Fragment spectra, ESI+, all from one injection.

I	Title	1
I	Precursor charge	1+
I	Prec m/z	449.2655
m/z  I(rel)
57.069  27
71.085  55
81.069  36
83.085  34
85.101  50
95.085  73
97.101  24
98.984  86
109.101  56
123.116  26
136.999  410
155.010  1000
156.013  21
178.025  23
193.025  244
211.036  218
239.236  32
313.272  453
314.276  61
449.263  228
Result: Small ions: 109.101 C8H13+, 95.085 C7H11+, 85.101 C6H13+, 71.085 C5H11+. Ranked ion formulas (unconfirmed): C22H42O7P+, score 0.38. tR 617 s.

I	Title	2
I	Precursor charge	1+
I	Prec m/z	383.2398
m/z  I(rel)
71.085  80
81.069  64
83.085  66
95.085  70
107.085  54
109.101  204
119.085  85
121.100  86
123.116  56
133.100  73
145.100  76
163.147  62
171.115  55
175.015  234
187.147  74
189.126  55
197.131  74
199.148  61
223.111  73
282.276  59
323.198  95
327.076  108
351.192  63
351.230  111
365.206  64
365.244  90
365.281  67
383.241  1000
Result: Tentative composition C21H35O6+. Estimated probability 0.72. tR 619 s.
Peak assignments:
m/z 71.085 C5H11+
m/z 81.069 C6H9+
m/z 83.085 C6H11+
m/z 95.085 C7H11+
m/z 107.085 C8H11+
m/z 109.101 C8H13+
m/z 119.085 C9H11+
m/z 121.100 C9H13+
m/z 123.116 C9H15+
m/z 133.100 C10H13+
m/z 145.100 C11H13+
m/z 163.147 C12H19+
m/z 171.115 C13H15+
m/z 187.147 C14H19+
m/z 189.126 C13H17O+
m/z 197.131 C15H17+
m/z 199.148 C15H19+
m/z 383.241 C21H35O6+ precursor

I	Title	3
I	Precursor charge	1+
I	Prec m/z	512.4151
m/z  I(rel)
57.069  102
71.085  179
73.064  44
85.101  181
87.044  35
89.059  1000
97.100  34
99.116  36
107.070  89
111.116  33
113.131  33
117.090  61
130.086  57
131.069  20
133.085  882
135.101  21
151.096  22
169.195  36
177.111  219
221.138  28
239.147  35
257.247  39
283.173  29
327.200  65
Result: [M+NH4]+ of C26H54O8; a weak lead is Dodecylheptaglycol, CCCCCCCCCCCCOCCOCCOCCOCCOCCOCCOCCO or something close to it. Estimated probability 0.69. tR 608 s.
Ranked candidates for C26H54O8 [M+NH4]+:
Dodecylheptaglycol, CCCCCCCCCCCCOCCOCCOCCOCCOCCOCCOCCO, p=69%
not listed, p=31%
Peak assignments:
m/z 57.069 C4H9+
m/z 71.085 C5H11+
m/z 73.064 C4H9O+
m/z 85.101 C6H13+
m/z 89.059 C4H9O2+
m/z 107.070 C4H11O3+
m/z 117.090 C6H13O2+
m/z 133.085 C6H13O3+
m/z 177.111 C8H17O4+
m/z 327.200 C14H31O8+

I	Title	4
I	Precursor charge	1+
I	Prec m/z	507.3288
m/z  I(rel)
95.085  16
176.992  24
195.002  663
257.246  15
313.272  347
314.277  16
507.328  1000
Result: The ion is C27H48NaO7+. This ion alone may not settle the call. tR 598 s.

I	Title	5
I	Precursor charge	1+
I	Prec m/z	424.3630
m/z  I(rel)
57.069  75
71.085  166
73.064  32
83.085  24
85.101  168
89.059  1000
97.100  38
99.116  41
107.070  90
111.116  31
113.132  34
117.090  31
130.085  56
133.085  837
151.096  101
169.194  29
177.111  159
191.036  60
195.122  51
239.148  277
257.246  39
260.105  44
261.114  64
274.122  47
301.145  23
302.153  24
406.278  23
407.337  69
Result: Likely Laureth-5, CCCCCCCCCCCCOCCOCCOCCOCCOCCO or a close isomer (C22H46O6, [M+NH4]+). Estimated probability 0.80. tR 610 s.
Ranked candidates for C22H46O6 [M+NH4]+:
Laureth-5, CCCCCCCCCCCCOCCOCCOCCOCCOCCO, p=80%
not listed, p=20%
Peak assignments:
m/z 57.069 C4H9+
m/z 71.085 C5H11+
m/z 85.101 C6H13+
m/z 99.116 C7H15+
m/z 107.070 C4H11O3+
m/z 151.096 C6H15O4+
m/z 195.122 C8H19O5+
m/z 239.148 C10H23O6+

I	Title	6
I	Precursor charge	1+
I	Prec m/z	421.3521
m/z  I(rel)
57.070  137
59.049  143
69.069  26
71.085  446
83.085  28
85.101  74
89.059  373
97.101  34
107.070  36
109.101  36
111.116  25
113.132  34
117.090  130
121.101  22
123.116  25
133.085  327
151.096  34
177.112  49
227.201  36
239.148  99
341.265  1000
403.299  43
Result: Ion C23H49O6+, likely [M+H]+ of C23H48O6; structure open. Estimated probability 0.98. tR 624 s.
Ranked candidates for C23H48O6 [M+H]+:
2-[2-[2-[2-(2-tridecoxyethoxy)ethoxy]ethoxy]ethoxy]ethanol, CCCCCCCCCCCCCOCCOCCOCCOCCOCCO, p=30%
CC(C)CCCCCCCCCCOCCOCCOCCOCCOCCO, p=5%
not listed, p=65%
Peak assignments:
m/z 57.070 C4H9+
m/z 59.049 C3H7O+
m/z 71.085 C5H11+
m/z 85.101 C6H13+
m/z 117.090 C6H13O2+
m/z 239.148 C10H23O6+

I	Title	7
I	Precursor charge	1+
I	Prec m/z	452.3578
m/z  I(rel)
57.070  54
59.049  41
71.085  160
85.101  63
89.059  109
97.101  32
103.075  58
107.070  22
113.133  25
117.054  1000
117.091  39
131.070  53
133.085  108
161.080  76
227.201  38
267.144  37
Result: [M+NH4]+ of C23H46O7; a weak lead is CCCCCCCCCCCCOCCOCCOCCOCCOCC(=O)OC or something close to it. Estimated probability 0.60. tR 633 s.
Ranked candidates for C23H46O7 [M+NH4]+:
CCCCCCCCCCCCOCCOCCOCCOCCOCC(=O)OC, p=60%
CCCCCCCCCCCCOCCOCCOCCOCCOCCC(=O)O, p=4%
not listed, p=36%
Peak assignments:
m/z 57.070 C4H9+
m/z 59.049 C3H7O+
m/z 71.085 C5H11+
m/z 85.101 C6H13+
m/z 89.059 C4H9O2+
m/z 103.075 C5H11O2+
m/z 117.054 C5H9O3+
m/z 131.070 C6H11O3+
m/z 133.085 C6H13O3+
m/z 161.080 C7H13O4+

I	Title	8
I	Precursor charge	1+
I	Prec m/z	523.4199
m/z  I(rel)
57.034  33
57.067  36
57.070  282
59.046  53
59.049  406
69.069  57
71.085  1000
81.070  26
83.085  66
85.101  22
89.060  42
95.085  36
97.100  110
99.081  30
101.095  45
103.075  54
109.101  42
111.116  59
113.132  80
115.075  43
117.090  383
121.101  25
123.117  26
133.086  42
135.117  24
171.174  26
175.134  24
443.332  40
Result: Tentative composition C28H59O8+. Estimated probability 0.62. tR 632 s.
Peak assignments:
m/z 57.070 C4H9+
m/z 59.049 C3H7O+
m/z 69.069 C5H9+
m/z 71.085 C5H11+
m/z 83.085 C6H11+
m/z 97.100 C7H13+
m/z 101.095 C6H13O+
m/z 103.075 C5H11O2+
m/z 109.101 C8H13+
m/z 111.116 C8H15+
m/z 113.132 C8H17+
m/z 115.075 C6H11O2+
m/z 117.090 C6H13O2+

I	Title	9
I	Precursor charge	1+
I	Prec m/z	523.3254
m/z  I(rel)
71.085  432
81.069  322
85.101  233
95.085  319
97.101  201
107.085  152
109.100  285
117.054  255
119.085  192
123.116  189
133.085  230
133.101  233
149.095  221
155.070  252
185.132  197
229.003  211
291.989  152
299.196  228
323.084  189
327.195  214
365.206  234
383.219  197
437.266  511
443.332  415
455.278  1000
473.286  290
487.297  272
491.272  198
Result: Tentative composition C29H47O8+. This scan alone may not settle the call. Estimated probability 0.80. tR 629 s.
Peak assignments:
m/z 71.085 C5H11+
m/z 81.069 C6H9+
m/z 85.101 C6H13+
m/z 95.085 C7H11+
m/z 97.101 C7H13+
m/z 107.085 C8H11+
m/z 109.100 C8H13+
m/z 117.054 C5H9O3+
m/z 119.085 C9H11+
m/z 123.116 C9H15+
m/z 133.101 C10H13+
m/z 149.095 C10H13O+
m/z 155.070 C8H11O3+
m/z 185.132 C14H17+
m/z 437.266 C28H37O4+ loss of CH10O4
m/z 455.278 C28H39O5+ loss of CH8O3

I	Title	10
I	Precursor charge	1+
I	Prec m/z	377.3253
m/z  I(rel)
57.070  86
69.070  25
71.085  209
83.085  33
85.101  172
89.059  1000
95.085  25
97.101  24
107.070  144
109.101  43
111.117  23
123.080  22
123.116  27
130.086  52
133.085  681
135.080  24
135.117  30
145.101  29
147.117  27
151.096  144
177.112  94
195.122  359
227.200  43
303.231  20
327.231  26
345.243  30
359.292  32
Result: [M+H]+ of C21H44O5; a weak lead is 2-[2-[2-(2-tridecoxyethoxy)ethoxy]ethoxy]ethanol, CCCCCCCCCCCCCOCCOCCOCCOCCO or something close to it. Estimated probability 0.57. tR 628 s.
Ranked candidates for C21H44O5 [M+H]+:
2-[2-[2-(2-tridecoxyethoxy)ethoxy]ethoxy]ethanol, CCCCCCCCCCCCCOCCOCCOCCOCCO, p=57%
not listed, p=43%
Peak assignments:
m/z 57.070 C4H9+
m/z 71.085 C5H11+
m/z 85.101 C6H13+
m/z 107.070 C4H11O3+
m/z 109.101 C8H13+
m/z 151.096 C6H15O4+
m/z 195.122 C8H19O5+

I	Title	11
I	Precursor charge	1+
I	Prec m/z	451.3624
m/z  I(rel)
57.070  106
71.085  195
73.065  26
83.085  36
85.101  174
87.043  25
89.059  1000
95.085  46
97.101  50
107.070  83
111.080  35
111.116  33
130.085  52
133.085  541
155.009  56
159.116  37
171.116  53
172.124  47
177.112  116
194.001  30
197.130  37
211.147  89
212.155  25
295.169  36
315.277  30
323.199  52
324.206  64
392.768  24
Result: Ion C24H51O7+, likely [M+H]+ of C24H50O7; structure open. Estimated probability 0.77. tR 609 s.
Ranked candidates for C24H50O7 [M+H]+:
Hexaethylene glycol monododecyl ether, CCCCCCCCCCCCOCCOCCOCCOCCOCCOCCO, p=46%
CCCCCCCCCCCCC(O)COCCOCCOCCOCCOCCO, p=3%
not listed, p=51%
Peak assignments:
m/z 57.070 C4H9+
m/z 71.085 C5H11+
m/z 85.101 C6H13+
m/z 95.085 C7H11+
m/z 97.101 C7H13+
m/z 107.070 C4H11O3+
m/z 171.116 C13H15+
m/z 211.147 C16H19+

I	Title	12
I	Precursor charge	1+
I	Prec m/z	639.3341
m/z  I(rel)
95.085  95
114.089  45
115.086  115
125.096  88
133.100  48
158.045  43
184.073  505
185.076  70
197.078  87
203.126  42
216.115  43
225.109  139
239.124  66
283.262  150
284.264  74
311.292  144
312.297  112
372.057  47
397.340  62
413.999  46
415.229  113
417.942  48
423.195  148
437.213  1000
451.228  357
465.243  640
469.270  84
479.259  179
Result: Small ions: 125.096 C8H13O+, 115.086 C5H11N2O+, 95.085 C7H11+. tR 599 s.

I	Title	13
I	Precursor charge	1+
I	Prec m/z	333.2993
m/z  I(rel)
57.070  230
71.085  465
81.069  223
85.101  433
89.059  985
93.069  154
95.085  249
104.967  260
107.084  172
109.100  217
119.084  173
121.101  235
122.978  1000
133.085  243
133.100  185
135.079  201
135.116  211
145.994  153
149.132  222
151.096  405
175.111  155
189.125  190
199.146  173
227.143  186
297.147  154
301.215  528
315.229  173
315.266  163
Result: Ion C19H41O4+, likely [M+H]+ of C19H40O4; structure open. This scan alone may not settle the call. Estimated probability 0.77. tR 629 s.
Ranked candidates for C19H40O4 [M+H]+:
2-[2-(2-tridecoxyethoxy)ethoxy]ethanol, CCCCCCCCCCCCCOCCOCCOCCO, p=31%
2-[2-[2-(11-methyldodecoxy)ethoxy]ethoxy]ethanol, CC(C)CCCCCCCCCCOCCOCCOCCO, p=4%
2-[2-(2-tridecan-5-yloxyethoxy)ethoxy]ethanol, CCCCCCCCC(CCCC)OCCOCCOCCO, p=4%
2-[2-(2-tridecan-6-yloxyethoxy)ethoxy]ethanol, CCCCCCCC(CCCCC)OCCOCCOCCO, p=4%
2-[2-[2-(2-pentyloctoxy)ethoxy]ethoxy]ethanol, CCCCCCC(CCCCC)COCCOCCOCCO, p=3%
not listed, p=54%
Peak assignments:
m/z 57.070 C4H9+
m/z 71.085 C5H11+
m/z 81.069 C6H9+
m/z 85.101 C6H13+
m/z 93.069 C7H9+
m/z 95.085 C7H11+
m/z 107.084 C8H11+
m/z 109.100 C8H13+
m/z 119.084 C9H11+
m/z 121.101 C9H13+
m/z 133.100 C10H13+
m/z 135.116 C10H15+
m/z 149.132 C11H17+
m/z 151.096 C6H15O4+

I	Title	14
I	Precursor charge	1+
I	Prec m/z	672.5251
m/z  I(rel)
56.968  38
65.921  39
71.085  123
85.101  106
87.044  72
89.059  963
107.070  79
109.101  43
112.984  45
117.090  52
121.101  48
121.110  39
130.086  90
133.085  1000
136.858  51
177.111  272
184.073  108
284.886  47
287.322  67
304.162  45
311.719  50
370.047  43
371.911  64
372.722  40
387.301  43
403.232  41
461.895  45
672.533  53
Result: [M+NH4]+ of C34H70O11; a weak lead is CCCCCCCCCCCCCCOCCOCCOCCOCCOCCOCCOCCOCCOCCOCCO or something close to it. Estimated probability 0.52. tR 639 s.
Ranked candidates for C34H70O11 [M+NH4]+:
CCCCCCCCCCCCCCOCCOCCOCCOCCOCCOCCOCCOCCOCCOCCO, p=42%
not listed, p=58%
Peak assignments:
m/z 71.085 C5H11+
m/z 85.101 C6H13+
m/z 87.044 C4H7O2+
m/z 89.059 C4H9O2+
m/z 107.070 C4H11O3+
m/z 109.101 C8H13+
m/z 117.090 C6H13O2+
m/z 121.101 C9H13+
m/z 133.085 C6H13O3+
m/z 177.111 C8H17O4+

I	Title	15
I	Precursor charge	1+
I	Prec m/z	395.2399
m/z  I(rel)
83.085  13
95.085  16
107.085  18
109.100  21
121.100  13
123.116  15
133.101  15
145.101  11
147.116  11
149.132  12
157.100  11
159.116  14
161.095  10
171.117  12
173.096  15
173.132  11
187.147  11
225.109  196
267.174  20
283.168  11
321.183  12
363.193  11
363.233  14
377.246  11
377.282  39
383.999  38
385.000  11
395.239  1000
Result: The ion is C20H36NaO6+. This scan alone may not settle the call. Estimated probability 0.96. tR 612 s.
Peak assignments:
m/z 83.085 C6H11+
m/z 95.085 C7H11+
m/z 107.085 C8H11+
m/z 109.100 C8H13+
m/z 121.100 C9H13+
m/z 123.116 C9H15+
m/z 133.101 C10H13+
m/z 145.101 C11H13+
m/z 147.116 C11H15+
m/z 149.132 C11H17+
m/z 157.100 C12H13+
m/z 159.116 C12H15+
m/z 161.095 C11H13O+
m/z 171.117 C13H15+
m/z 173.096 C12H13O+
m/z 173.132 C13H17+
m/z 187.147 C14H19+
m/z 225.109 C10H18NaO4+
m/z 267.174 C19H23O+
m/z 395.239 C20H36NaO6+ precursor

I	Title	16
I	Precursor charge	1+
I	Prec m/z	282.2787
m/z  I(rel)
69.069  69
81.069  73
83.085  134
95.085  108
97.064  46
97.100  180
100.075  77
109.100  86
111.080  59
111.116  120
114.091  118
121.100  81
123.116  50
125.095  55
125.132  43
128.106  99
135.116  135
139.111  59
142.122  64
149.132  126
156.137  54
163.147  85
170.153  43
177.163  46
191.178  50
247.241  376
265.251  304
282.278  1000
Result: A weak lead: FA 18:1 amide, C18H35NO, [M+H]+. Estimated probability 0.53. tR 637 s.
Peak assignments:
m/z 69.069 C5H9+
m/z 81.069 C6H9+
m/z 83.085 C6H11+
m/z 95.085 C7H11+
m/z 97.064 C6H9O+
m/z 97.100 C7H13+
m/z 100.075 C5H10NO+
m/z 109.100 C8H13+
m/z 111.080 C7H11O+
m/z 111.116 C8H15+
m/z 114.091 C6H12NO+
m/z 121.100 C9H13+
m/z 123.116 C9H15+
m/z 125.095 C8H13O+
m/z 125.132 C9H17+
m/z 128.106 C7H14NO+
m/z 135.116 C10H15+
m/z 139.111 C9H15O+
m/z 142.122 C8H16NO+
m/z 149.132 C11H17+
m/z 156.137 C9H18NO+
m/z 170.153 C10H20NO+
m/z 247.241 C18H31+ loss of H2O + NH3
m/z 265.251 C18H33O+ loss of NH3
m/z 282.278 C18H36NO+ precursor

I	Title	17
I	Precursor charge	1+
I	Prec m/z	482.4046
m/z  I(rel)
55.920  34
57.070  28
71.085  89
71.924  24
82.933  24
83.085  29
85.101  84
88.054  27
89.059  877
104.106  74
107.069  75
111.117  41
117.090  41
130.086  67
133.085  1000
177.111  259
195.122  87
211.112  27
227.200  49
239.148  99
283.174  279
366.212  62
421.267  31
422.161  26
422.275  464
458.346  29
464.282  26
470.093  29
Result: [M+NH4]+ of C25H52O7; a weak lead is CCCCCCCCCCCCCOCCOCCOCCOCCOCCOCCO or something close to it. Class: Organooxygen compounds. Estimated probability 0.51. tR 627 s.
Ranked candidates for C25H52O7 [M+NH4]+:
CCCCCCCCCCCCCOCCOCCOCCOCCOCCOCCO, p=45%
not listed, p=55%
Peak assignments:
m/z 71.085 C5H11+
m/z 85.101 C6H13+
m/z 107.069 C4H11O3+
m/z 111.117 C8H15+
m/z 117.090 C6H13O2+
m/z 195.122 C8H19O5+
m/z 227.200 C14H27O2+
m/z 239.148 C10H23O6+
m/z 283.174 C12H27O7+

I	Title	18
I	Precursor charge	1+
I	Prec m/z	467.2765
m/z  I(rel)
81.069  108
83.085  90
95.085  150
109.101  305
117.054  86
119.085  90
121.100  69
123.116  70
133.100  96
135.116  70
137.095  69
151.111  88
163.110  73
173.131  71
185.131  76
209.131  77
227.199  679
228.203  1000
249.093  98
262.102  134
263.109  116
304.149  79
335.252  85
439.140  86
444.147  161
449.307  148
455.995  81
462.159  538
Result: Small ions: 173.131 C13H17+, 151.111 C10H15O+, 137.095 C9H13O+, 135.116 C10H15+, 123.116 C9H15+, 119.085 C9H11+, 117.054 C5H9O3+, 109.101 C8H13+, 95.085 C7H11+, 83.085 C6H11+, 81.069 C6H9+. tR 613 s.

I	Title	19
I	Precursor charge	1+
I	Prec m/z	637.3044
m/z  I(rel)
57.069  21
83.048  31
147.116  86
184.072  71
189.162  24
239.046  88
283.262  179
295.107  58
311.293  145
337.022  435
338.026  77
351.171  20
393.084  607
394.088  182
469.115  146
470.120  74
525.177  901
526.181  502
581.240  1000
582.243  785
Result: Tentative composition C33H51O8P2+. Estimated probability 0.58. tR 630 s.
Ranked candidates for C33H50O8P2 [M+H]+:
CC(C)(C)c1ccc(OP2(=O)OCC3(CO2)COP(=O)(Oc2ccc(C(C)(C)C)cc2C(C)(C)C)OC3)c(C(C)(C)C)c1, p=47%
not listed, p=53%
Peak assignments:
m/z 147.116 C11H15+
m/z 239.046 C11H12O4P+
m/z 283.262 C18H35O2+
m/z 295.107 C15H20O4P+
m/z 311.293 C20H39O2+
m/z 337.022 C11H15O8P2+
m/z 393.084 C15H23O8P2+
m/z 469.115 C21H27O8P2+
m/z 525.177 C25H35O8P2+
m/z 581.240 C29H43O8P2+ loss of C4H8

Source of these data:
Source given for the study: environmental samples
Acquired on: LTQ Orbitrap Elite
Material: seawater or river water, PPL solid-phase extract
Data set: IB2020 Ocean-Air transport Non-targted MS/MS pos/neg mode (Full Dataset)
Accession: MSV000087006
